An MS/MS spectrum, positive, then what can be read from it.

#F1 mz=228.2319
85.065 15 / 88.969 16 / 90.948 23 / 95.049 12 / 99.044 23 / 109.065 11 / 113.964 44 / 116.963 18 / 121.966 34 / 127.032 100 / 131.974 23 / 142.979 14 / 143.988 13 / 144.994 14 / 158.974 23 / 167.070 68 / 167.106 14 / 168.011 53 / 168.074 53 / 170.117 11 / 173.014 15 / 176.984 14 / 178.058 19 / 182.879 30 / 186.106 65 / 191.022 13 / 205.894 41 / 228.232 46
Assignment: Composition C14H30NO+; not identified further. This scan alone may not settle the call. Much of the strong signal is not assigned to this ion. tR 31 s.

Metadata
Source given for the study: drinking fountain
Acquired on: Q Exactive
Preparation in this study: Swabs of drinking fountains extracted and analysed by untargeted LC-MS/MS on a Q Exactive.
Setting: public drinking fountain
Material: drinking fountain swab
Project: Wide MS Course Human Habitat Group 5
Tags: Metabolomics, Meta-metabolimcs
